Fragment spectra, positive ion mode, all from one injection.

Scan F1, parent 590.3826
INTENSE (>33%): 104.107 [C5H14NO+], 184.074 [C5H15NO4P+]
MODERATE (8-33%): 86.097 [C5H12N+], 89.060, 232.067, 393.712, 500.503
FAINT (<8%): 59.050 [C3H7O+], 433.222, 539.995
Ion C30H57NO8P+, likely [M+H]+ of C30H56NO8P; structure open. Likely class: Glycerophospholipids. Estimated probability 0.77. RT = 324 s

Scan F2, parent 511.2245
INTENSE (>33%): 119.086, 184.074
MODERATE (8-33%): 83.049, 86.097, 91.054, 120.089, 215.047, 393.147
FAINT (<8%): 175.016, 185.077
Tentative formulas, best first: C21H40N2O8PS+, score 0.50. Fragments with one fitting formula: 119.086 C9H11+, 91.054 C7H7+, 86.097 C5H12N+, 83.049 C5H7O+. Possible markers: 91.054 (benzyl or tropylium). RT = 308 s

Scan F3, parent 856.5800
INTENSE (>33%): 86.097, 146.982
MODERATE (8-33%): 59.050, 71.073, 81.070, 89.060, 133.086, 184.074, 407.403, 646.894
Tentative composition C50H81NO8P+. The selected precursor is its M+2 isotope peak. Estimated probability 0.58. RT = 381 s

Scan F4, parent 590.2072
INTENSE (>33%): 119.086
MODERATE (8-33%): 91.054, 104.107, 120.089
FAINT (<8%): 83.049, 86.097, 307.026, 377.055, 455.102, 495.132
Fragments with one fitting formula: 119.086 C9H11+, 104.107 C5H14NO+, 91.054 C7H7+, 86.097 C5H12N+. Possible markers: 104.107 (choline), 91.054 (benzyl or tropylium). RT = 302 s

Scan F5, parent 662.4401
INTENSE (>33%): 184.074 [C5H15NO4P+]
MODERATE (8-33%): 86.097 [C5H12N+], 89.060
FAINT (<8%): 59.050 [C3H7O+], 73.029, 125.000, 133.086, 185.077
A weak lead: PS O-28:2, C34H64NO9P, [M+H]+. A better scan would help confirm this. Estimated probability 0.69. RT = 370 s

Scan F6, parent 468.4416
INTENSE (>33%): 89.060, 133.086, 283.176, 368.353 [C23H46NO2+ (loss of C6H12O)]
MODERATE (8-33%): 62.061 [C2H8NO+], 102.091 [C5H12NO+], 177.112, 311.295 [C20H39O2+ (loss of C9H19NO)], 369.356, 468.441 [C29H58NO3+ (precursor)]
Tentatively CCCCCCCCCCCCCCCCCC(=O)OCCN1C(C)(C)CC(O)CC1(C)C or a related isomer (C29H57NO3, [M+H]+). Likely class: Fatty Acyls. Estimated probability 0.51. RT = 356 s.
Ranked candidates for C29H57NO3 [M+H]+: CCCCCCCCCCCCCCCCCC(=O)OCCN1C(C)(C)CC(O)CC1(C)C: 39%; something else: 61%

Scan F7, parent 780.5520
INTENSE (>33%): 86.097 [C5H12N+], 146.982, 184.074 [C5H15NO4P+]
MODERATE (8-33%): 57.070 [C4H9+], 81.070 [C6H9+], 95.086 [C7H11+]
FAINT (<8%): 67.055 [C5H7+], 83.086, 109.101 [C8H13+], 125.000
Tentative composition C44H79NO8P+. Likely class: Glycerophospholipids. Estimated probability 0.69. RT = 347 s

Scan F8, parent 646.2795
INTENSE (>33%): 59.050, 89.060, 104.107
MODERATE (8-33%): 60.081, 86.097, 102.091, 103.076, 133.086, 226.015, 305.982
Fragments with one fitting formula: 133.086 C6H13O3+, 104.107 C5H14NO+, 103.076 C5H11O2+, 102.091 C5H12NO+, 89.060 C4H9O2+, 86.097 C5H12N+. Possible markers: 104.107 (choline), 89.060 (polyethylene glycol unit). RT = 333 s

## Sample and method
Source: Mus musculus
Acquired on: Q Exactive
Preparation in this study: Feces extracted with cold 50% methanol (10 uL per mg), bead homogenized. UHPLC Kinetex C18, water/acetonitrile with 0.1% formic acid, 10 min gradient, Q Exactive, positive ESI, DDA.
Method: C18 positive mode DDA Q Exactive
Material: serum
Project: Maternal Infant Mouse Antibiotics
Repository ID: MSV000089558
